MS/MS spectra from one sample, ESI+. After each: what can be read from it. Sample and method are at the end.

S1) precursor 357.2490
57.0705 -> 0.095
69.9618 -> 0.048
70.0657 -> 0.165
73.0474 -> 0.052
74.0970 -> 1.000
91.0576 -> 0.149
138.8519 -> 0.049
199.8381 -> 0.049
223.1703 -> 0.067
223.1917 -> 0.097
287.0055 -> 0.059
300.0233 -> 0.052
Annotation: Formula candidates: C17H33N4O4+ (score 0.15, explains 43%). Fragments with one fitting formula: 74.0970 C4H12N+, 70.0657 C4H8N+. Possible markers: 70.0657 (proline immonium). RT = 122 s

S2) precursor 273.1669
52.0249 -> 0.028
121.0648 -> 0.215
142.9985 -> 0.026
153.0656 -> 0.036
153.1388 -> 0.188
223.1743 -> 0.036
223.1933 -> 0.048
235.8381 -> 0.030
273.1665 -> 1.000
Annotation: Fragments with one fitting formula: 153.1388 C9H17N2+. RT = 122 s

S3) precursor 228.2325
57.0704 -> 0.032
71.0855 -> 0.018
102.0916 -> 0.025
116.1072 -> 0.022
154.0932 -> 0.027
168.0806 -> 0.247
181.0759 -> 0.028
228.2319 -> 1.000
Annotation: Fragments with one fitting formula: 116.1072 C6H14NO+, 102.0916 C5H12NO+, 71.0855 C5H11+. RT = 124 s

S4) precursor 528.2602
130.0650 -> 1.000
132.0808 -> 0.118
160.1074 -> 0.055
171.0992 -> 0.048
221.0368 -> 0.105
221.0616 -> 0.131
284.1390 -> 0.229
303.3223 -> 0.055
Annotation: Fragments with one fitting formula: 132.0808 C9H10N+, 130.0650 C9H8N+. Possible markers: 130.0650 (indole methylene). RT = 126 s

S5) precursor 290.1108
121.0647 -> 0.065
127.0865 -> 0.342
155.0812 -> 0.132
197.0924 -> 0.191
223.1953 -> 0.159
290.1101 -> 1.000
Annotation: Fragments with one fitting formula: 155.0812 C7H11N2O2+, 127.0865 C6H11N2O+, 121.0647 C8H9O+. RT = 130 s

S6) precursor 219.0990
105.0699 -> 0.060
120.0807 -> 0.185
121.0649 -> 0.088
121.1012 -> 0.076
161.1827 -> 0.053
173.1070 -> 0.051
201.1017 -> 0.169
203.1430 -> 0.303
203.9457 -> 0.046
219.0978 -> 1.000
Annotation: Fragments with one fitting formula: 173.1070 C11H13N2+, 121.1012 C9H13+, 121.0649 C8H9O+, 105.0699 C8H9+. RT = 131 s

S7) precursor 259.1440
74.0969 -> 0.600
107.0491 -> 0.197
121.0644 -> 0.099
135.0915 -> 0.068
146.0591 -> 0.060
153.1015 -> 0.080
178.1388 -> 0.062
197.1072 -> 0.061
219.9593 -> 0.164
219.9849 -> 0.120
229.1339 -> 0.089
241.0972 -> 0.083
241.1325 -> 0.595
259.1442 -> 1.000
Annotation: Tentative composition C15H19N2O2+. Estimated probability 0.75. RT = 146 s.
Peak formulas, by exact mass: 259.1442: C15H19N2O2+ precursor | 229.1339: C14H17N2O+ (loss of CH2O) | 197.1072: C13H13N2+ (loss of C2H6O2) | 153.1015: C8H13N2O+ | 135.0915: C8H11N2+ | 121.0644: C8H9O+ | 107.0491: C7H7O+ | 74.0969: C4H12N+

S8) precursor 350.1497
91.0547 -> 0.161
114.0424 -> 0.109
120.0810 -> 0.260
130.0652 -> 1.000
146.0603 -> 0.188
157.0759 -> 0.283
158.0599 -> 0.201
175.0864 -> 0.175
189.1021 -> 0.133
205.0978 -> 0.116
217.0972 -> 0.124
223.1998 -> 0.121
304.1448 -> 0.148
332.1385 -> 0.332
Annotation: [M+H]+ of C20H19N3O3; a weak lead is O=C1NC(Cc2ccccc2)C(=O)N2C1CC1(O)c3ccccc3NC21 or something close to it. Estimated probability 0.52. RT = 148 s.
Structure candidates for C20H19N3O3 [M+H]+, most likely first: O=C1NC(Cc2ccccc2)C(=O)N2C1CC1(O)c3ccccc3NC21: 31% | O=C1NC(Cc2cn(O)c3ccccc23)C(=O)NC1Cc1ccccc1: 6% | other: 63%
Peak formulas, by exact mass: 304.1448: C19H18N3O+ (loss of CH2O2) | 217.0972: C12H13N2O2+ | 205.0978: C11H13N2O2+ | 189.1021: C11H13N2O+ | 175.0864: C10H11N2O+ | 158.0599: C10H8NO+ | 157.0759: C10H9N2+ | 146.0603: C9H8NO+ | 130.0652: C9H8N+ | 120.0810: C8H10N+ | 91.0547: C7H7+

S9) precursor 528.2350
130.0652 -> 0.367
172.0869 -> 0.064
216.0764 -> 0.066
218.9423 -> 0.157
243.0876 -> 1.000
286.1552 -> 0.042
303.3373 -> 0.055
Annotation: Likely formula C14H13N3O2 ([2M+NH4]+, ion C28H30N7O4+). This ion alone may not settle the call. Estimated probability 0.80. RT = 151 s.
Peak formulas, by exact mass: 286.1552: C16H20N3O2+ | 243.0876: C12H11N4O2+ | 216.0764: C11H10N3O2+ | 172.0869: C10H10N3+ | 130.0652: C9H8N+

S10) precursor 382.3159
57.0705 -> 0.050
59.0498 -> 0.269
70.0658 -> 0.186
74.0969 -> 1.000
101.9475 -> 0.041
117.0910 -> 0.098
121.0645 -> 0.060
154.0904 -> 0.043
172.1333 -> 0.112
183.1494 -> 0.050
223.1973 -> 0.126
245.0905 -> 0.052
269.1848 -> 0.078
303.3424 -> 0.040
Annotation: Fragments with one fitting formula: 172.1333 C9H18NO2+, 121.0645 C8H9O+, 117.0910 C6H13O2+, 74.0969 C4H12N+. RT = 154 s

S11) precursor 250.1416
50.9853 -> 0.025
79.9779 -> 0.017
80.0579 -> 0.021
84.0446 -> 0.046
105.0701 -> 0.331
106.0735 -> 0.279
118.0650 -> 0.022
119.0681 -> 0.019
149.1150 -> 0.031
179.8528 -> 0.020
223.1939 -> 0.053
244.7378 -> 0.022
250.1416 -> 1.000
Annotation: Fragments with one fitting formula: 118.0650 C8H8N+, 84.0446 C4H6NO+. RT = 156 s

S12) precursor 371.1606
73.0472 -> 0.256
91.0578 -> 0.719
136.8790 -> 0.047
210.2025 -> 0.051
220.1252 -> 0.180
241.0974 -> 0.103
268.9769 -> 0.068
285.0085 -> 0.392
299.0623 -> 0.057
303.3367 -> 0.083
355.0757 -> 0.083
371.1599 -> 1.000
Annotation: Likely siloxane background ion. Estimated probability 0.95. RT = 162 s

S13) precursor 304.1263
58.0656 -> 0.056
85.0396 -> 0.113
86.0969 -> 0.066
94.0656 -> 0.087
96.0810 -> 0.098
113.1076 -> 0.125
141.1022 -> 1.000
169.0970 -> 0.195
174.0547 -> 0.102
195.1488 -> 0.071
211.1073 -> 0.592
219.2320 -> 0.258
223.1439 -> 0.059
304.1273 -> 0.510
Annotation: Fragments with one fitting formula: 169.0970 C8H13N2O2+, 141.1022 C7H13N2O+, 113.1076 C6H13N2+, 96.0810 C6H10N+, 94.0656 C6H8N+, 86.0969 C5H12N+, 85.0396 C3H5N2O+, 58.0656 C3H8N+. RT = 162 s

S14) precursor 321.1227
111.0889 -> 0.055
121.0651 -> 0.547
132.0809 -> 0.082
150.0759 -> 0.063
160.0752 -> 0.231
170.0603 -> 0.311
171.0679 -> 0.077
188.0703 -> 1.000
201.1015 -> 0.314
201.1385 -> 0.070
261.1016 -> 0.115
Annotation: Tentative composition C19H17N2O3+. This ion alone may not settle the call. Estimated probability 0.76. RT = 163 s.
Peak formulas, by exact mass: 261.1016: C17H13N2O+ (loss of C2H4O2) | 201.1015: C12H13N2O+ | 188.0703: C11H10NO2+ | 170.0603: C11H8NO+ | 160.0752: C10H10NO+ | 132.0809: C9H10N+ | 121.0651: C8H9O+

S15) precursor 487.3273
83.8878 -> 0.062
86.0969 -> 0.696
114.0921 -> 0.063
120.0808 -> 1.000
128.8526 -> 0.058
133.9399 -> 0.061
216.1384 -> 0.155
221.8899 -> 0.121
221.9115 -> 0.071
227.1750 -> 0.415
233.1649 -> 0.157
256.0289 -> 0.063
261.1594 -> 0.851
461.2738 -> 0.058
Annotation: Formula candidates: C27H43N4O4+ (score 0.34, explains 69%). Fragments with one fitting formula: 120.0808 C8H10N+, 86.0969 C5H12N+. Possible markers: 120.0808 (phenylalanine immonium), 86.0969 (leucine or isoleucine immonium). RT = 167 s

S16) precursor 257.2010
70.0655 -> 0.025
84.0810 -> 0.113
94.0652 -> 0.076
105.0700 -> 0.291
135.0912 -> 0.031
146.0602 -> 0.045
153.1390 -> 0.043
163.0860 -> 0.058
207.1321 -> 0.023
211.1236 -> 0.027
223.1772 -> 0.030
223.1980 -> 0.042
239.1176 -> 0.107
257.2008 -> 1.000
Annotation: Likely formula C17H24N2 ([M+H]+, ion C17H25N2+). Estimated probability 0.82. RT = 169 s.
Peak formulas, by exact mass: 257.2008: C17H25N2+ precursor | 153.1390: C9H17N2+ | 135.0912: C8H11N2+ | 105.0700: C8H9+ | 94.0652: C6H8N+ | 84.0810: C5H10N+ | 70.0655: C4H8N+

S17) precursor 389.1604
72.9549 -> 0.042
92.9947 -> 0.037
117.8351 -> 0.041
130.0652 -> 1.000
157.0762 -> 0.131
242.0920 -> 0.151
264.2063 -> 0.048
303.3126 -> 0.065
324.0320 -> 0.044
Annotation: Likely formula C22H20N4O3 ([M+H]+, ion C22H21N4O3+). Estimated probability 0.72. RT = 171 s.
Peak formulas, by exact mass: 242.0920: C13H12N3O2+ | 157.0762: C10H9N2+ | 130.0652: C9H8N+

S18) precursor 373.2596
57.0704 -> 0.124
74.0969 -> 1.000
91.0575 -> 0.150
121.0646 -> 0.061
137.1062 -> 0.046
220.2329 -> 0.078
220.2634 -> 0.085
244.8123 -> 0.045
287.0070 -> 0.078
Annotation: Formula candidates: C21H33N4O2+ (score 0.11, explains 38%). Fragments with one fitting formula: 121.0646 C8H9O+, 74.0969 C4H12N+. RT = 172 s

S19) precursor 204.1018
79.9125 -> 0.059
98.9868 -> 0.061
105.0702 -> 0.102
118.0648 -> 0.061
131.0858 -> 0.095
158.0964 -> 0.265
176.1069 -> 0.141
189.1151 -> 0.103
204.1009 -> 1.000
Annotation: Likely formula C12H13NO2 ([M+H]+, ion C12H14NO2+). Estimated probability 0.84. RT = 172 s.
Peak formulas, by exact mass: 204.1009: C12H14NO2+ precursor | 176.1069: C11H14NO+ (loss of CO) | 158.0964: C11H12N+ (loss of CH2O2) | 131.0858: C10H11+ (loss of C2H3NO2) | 118.0648: C8H8N+ (loss of C4H6O2) | 105.0702: C8H9+ (loss of C4H5NO2)

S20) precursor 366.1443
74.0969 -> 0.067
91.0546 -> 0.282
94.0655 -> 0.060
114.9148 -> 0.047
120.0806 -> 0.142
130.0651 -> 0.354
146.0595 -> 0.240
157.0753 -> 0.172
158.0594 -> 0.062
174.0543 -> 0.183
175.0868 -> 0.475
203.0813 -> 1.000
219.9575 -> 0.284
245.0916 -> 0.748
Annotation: Tentative composition C20H20N3O4+. Estimated probability 0.61. RT = 176 s.
Structure candidates for C20H19N3O4 [M+H]+, most likely first: Raistrickindole A, O=C1C(Cc2ccccc2)N=C(O)C2CC3(O)c4ccccc4NC3ON12: 20% | other: 80%
Peak formulas, by exact mass: 245.0916: C13H13N2O3+ | 203.0813: C11H11N2O2+ | 175.0868: C10H11N2O+ | 174.0543: C10H8NO2+ | 158.0594: C10H8NO+ | 157.0753: C10H9N2+ | 146.0595: C9H8NO+ | 130.0651: C9H8N+ | 120.0806: C8H10N+ | 94.0655: C6H8N+ | 91.0546: C7H7+ | 74.0969: C4H12N+

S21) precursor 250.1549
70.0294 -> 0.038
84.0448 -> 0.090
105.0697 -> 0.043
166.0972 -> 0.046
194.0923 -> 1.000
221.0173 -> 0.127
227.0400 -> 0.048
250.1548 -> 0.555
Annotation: Tentative composition C13H20N3O2+. Estimated probability 0.53. RT = 178 s.
Peak formulas, by exact mass: 250.1548: C13H20N3O2+ precursor | 194.0923: C9H12N3O2+ (loss of C4H8) | 166.0972: C8H12N3O+ (loss of C5H8O) | 105.0697: C8H9+ | 84.0448: C4H6NO+

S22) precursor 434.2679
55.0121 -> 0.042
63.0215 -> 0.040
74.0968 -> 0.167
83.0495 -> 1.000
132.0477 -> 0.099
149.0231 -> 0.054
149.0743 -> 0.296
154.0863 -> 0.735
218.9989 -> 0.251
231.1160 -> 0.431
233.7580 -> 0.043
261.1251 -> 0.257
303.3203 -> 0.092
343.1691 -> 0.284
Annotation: Formula candidates: C20H40N3O5S+ (score 0.13, explains 70%). Fragments with one fitting formula: 154.0863 C8H12NO2+, 149.0231 C8H5O3+, 83.0495 C5H7O+, 74.0968 C4H12N+. RT = 179 s

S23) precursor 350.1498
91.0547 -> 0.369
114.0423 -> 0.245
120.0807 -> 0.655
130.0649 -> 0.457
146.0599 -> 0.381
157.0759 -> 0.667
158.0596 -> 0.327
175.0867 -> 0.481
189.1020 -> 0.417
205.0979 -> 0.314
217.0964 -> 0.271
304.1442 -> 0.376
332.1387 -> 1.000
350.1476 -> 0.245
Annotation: [M+H]+ of C20H19N3O3; a weak lead is O=C1NC(Cc2ccccc2)C(=O)N2C1CC1(O)c3ccccc3NC21 or something close to it. Estimated probability 0.52. RT = 183 s.
Structure candidates for C20H19N3O3 [M+H]+, most likely first: O=C1NC(Cc2ccccc2)C(=O)N2C1CC1(O)c3ccccc3NC21: 31% | O=C1NC(Cc2cn(O)c3ccccc23)C(=O)NC1Cc1ccccc1: 6% | other: 63%
Peak formulas, by exact mass: 350.1476: C20H20N3O3+ precursor | 332.1387: C20H18N3O2+ (loss of H2O) | 304.1442: C19H18N3O+ (loss of CH2O2) | 217.0964: C12H13N2O2+ | 205.0979: C11H13N2O2+ | 189.1020: C11H13N2O+ | 175.0867: C10H11N2O+ | 158.0596: C10H8NO+ | 157.0759: C10H9N2+ | 146.0599: C9H8NO+ | 130.0649: C9H8N+ | 120.0807: C8H10N+ | 91.0547: C7H7+

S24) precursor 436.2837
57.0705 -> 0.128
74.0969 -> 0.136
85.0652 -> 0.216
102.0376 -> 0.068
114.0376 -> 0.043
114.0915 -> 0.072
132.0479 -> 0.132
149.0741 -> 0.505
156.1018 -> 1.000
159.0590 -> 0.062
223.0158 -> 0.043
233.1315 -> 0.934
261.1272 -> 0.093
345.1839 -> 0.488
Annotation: Fragments with one fitting formula: 156.1018 C8H14NO2+, 114.0915 C6H12NO+, 85.0652 C5H9O+, 74.0969 C4H12N+. RT = 184 s

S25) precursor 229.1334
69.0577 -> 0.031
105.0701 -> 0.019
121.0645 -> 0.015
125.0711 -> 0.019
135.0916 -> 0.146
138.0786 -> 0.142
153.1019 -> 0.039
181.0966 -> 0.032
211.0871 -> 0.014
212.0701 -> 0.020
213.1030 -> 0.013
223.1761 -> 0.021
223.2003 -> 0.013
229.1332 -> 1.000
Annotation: Tentative composition C14H17N2O+. A better scan would help confirm this. Estimated probability 0.72. RT = 187 s.
Peak formulas, by exact mass: 229.1332: C14H17N2O+ precursor | 213.1030: C13H13N2O+ (loss of CH4) | 153.1019: C8H13N2O+ (loss of C6H4) | 138.0786: C7H10N2O+• | 135.0916: C8H11N2+ (loss of C6H6O) | 125.0711: C6H9N2O+ | 121.0645: C8H9O+ | 105.0701: C8H9+

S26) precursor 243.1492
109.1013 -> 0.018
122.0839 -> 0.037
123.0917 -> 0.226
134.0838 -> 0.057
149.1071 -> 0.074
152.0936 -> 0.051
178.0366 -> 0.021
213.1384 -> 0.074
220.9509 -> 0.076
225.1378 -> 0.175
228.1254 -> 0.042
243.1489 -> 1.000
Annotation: Tentative composition C15H19N2O+. Estimated probability 0.84. RT = 200 s.
Peak formulas, by exact mass: 243.1489: C15H19N2O+ precursor | 228.1254: C14H16N2O+• | 225.1378: C15H17N2+ (loss of H2O) | 213.1384: C14H17N2+ (loss of CH2O) | 152.0936: C8H12N2O+• | 149.1071: C9H13N2+ (loss of C6H6O) | 134.0838: C8H10N2+• | 123.0917: C7H11N2+ | 122.0839: C7H10N2+• | 109.1013: C8H13+

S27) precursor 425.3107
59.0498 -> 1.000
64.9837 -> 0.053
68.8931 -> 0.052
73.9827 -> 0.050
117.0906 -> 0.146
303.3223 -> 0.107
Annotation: [M+H]+ of C21H44O8, probably PPG (7), CC(O)COC(C)COC(C)COC(C)COC(C)COC(C)COC(C)CO. Class: Organooxygen compounds. Estimated probability 0.82. RT = 202 s.
Structure candidates for C21H44O8 [M+H]+, most likely first: PPG (7), CC(O)COC(C)COC(C)COC(C)COC(C)COC(C)COC(C)CO: 82% | other: 18%
Peak formulas, by exact mass: 117.0906: C6H13O2+ | 59.0498: C3H7O+

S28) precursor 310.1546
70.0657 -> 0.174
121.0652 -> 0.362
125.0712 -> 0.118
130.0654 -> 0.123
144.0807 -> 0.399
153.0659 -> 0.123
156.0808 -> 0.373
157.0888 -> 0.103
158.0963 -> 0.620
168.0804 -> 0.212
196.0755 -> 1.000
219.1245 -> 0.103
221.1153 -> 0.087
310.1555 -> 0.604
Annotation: [M+H]+ of C18H19N3O2; a weak lead is CC1c2[nH]c3ccccc3c2CC2C(=O)N3CCCC3C(=O)N21 or something close to it. Estimated probability 0.51. RT = 202 s.
Structure candidates for C18H19N3O2 [M+H]+, most likely first: CC1c2[nH]c3ccccc3c2CC2C(=O)N3CCCC3C(=O)N21: 51% | C=CCN1CC(=O)N2C(Cc3c([nH]c4ccccc34)C2C)C1=O: 6% | other: 43%
Peak formulas, by exact mass: 310.1555: C18H20N3O2+ precursor | 196.0755: C13H10NO+ | 168.0804: C12H10N+ | 158.0963: C11H12N+ | 157.0888: C11H11N+• | 156.0808: C11H10N+ | 153.0659: C7H9N2O2+ | 144.0807: C10H10N+ | 130.0654: C9H8N+ | 125.0712: C6H9N2O+ | 121.0652: C8H9O+ | 70.0657: C4H8N+

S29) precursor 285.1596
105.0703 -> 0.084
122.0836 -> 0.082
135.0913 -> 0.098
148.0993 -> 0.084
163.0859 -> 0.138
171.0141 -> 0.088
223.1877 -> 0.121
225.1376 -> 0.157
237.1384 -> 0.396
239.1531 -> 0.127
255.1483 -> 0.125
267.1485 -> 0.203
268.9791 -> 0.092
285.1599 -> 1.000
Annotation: Likely formula C17H20N2O2 ([M+H]+, ion C17H21N2O2+). Estimated probability 0.86. RT = 203 s.
Structure candidates for C17H20N2O2 [M+H]+, most likely first: tropicamide, CCN(Cc1ccncc1)C(=O)C(CO)c1ccccc1: 19% | other: 81%
Peak formulas, by exact mass: 285.1599: C17H21N2O2+ precursor | 267.1485: C17H19N2O+ (loss of H2O) | 237.1384: C16H17N2+ (loss of CH4O2) | 163.0859: C9H11N2O+ | 148.0993: C9H12N2+• | 135.0913: C8H11N2+ | 122.0836: C7H10N2+• | 105.0703: C8H9+

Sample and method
Organism or sample type: Pseudomonas donghuensis
Acquired on: Q Exactive HF
Run details: strain: SVBP6
Study: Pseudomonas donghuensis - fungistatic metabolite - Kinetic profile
Keywords: Natural compounds, rhizobacteria, Membrane protein
